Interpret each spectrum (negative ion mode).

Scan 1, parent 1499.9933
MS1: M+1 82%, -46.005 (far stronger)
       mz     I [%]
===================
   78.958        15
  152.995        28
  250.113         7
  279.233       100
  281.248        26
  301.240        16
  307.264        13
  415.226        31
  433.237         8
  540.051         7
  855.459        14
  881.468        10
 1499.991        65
Tentative composition C85H145O17P2-. This scan alone may not settle the call. Confidence 0.70. RT 948 s. CE 25.

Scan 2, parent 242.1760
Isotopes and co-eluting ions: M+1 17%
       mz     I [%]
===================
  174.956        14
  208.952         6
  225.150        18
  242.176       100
Tentative composition C13H24NO3-. RT 889 s. CE 25.

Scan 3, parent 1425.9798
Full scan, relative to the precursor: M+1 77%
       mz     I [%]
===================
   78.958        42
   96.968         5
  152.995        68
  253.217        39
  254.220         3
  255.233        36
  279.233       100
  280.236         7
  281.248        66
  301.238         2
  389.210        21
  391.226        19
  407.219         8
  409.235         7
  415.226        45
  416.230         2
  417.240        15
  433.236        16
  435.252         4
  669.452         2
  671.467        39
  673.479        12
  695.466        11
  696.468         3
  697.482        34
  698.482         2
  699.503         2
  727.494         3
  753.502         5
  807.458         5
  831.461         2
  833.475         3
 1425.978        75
Tentative composition C79H143O17P2-. Confidence 0.69. RT 945 s. CE 25.

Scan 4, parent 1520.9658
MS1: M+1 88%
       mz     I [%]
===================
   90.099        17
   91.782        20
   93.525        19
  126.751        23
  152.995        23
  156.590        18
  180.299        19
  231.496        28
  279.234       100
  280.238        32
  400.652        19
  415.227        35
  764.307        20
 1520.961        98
Tentative composition C87H141O17P2-. The selected precursor is its M+1 isotope peak. RT 913 s. CE 25.

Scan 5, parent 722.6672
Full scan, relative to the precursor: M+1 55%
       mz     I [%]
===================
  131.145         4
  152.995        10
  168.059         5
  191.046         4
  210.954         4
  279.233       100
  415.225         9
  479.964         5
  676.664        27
Ion formula C45H88NO5-; adduct and structure open. This scan alone may not settle the call. Confidence 0.97. RT 905 s. CE 25.

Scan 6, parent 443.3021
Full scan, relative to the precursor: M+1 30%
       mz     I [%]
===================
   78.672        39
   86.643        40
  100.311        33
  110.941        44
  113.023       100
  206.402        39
Tentative composition C24H43O7-. Some main peaks are unassigned, so the spectrum may be mixed. RT 992 s. CE 25.

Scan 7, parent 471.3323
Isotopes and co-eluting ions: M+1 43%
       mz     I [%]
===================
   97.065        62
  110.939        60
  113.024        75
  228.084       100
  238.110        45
Ion formula C26H47O7-; adduct and structure open. This scan alone may not settle the call. Some main peaks are unassigned, so the spectrum may be mixed. RT 933 s. CE 25.

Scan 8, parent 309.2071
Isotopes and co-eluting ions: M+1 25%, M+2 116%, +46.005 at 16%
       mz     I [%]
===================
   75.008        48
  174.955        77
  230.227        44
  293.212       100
Tentative composition C18H29O4-. RT 1013 s. CE 25.

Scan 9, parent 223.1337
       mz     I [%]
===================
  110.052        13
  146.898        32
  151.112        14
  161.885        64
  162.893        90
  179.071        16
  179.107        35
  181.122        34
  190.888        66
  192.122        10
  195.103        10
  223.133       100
Mass differences fit C2H2O to 181.122. The spectrum may be mixed. RT 961 s. CE 25.

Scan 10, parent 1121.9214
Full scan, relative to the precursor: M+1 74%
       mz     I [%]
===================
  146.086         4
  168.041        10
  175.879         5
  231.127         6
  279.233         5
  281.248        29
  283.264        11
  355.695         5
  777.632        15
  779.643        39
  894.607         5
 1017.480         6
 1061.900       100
Mass differences fit C2H4O2 to 1061.900. RT 980 s. CE 25.

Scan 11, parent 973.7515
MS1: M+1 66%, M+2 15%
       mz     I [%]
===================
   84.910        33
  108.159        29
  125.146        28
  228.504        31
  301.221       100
Tentative composition C62H101O8-. Some main peaks are unassigned, so the spectrum may be mixed. RT 957 s. CE 25.

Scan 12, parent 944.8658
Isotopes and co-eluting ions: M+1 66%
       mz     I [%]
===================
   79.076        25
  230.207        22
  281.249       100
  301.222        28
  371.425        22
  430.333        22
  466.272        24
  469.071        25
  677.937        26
Tentative composition C60H114NO6-. RT 1023 s. CE 25.

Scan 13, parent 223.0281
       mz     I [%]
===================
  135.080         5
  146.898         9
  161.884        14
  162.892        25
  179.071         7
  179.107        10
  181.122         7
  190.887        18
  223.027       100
Likely inorganic or metal-containing ion. This scan alone may not settle the call. Confidence 0.78. The spectrum may be mixed. RT 888 s. CE 25.

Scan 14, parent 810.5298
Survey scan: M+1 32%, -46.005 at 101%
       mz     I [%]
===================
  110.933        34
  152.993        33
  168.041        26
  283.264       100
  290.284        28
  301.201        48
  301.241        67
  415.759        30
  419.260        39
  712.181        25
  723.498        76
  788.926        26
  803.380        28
Ion formula C44H77NO10P-; adduct and structure open. RT 983 s. CE 25.

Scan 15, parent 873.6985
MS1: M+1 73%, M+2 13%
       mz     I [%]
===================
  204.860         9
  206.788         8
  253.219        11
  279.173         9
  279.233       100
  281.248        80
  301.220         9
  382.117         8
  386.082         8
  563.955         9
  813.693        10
Tentative composition C57H93O6-. RT 937 s. CE 25.

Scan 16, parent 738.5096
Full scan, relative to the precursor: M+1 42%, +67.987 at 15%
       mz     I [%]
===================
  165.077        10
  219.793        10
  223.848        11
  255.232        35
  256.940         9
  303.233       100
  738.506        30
C41H73NO8P-; most likely C41H74NO8P as [M-H]-. No structure assigned. This scan alone may not settle the call. Confidence 0.92. RT 923 s. CE 25.

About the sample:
Instrument: Thermo Q Exactive Plus Orbitrap
Run type: pooled QC
Method: negative mode, reversed phase C18
Sample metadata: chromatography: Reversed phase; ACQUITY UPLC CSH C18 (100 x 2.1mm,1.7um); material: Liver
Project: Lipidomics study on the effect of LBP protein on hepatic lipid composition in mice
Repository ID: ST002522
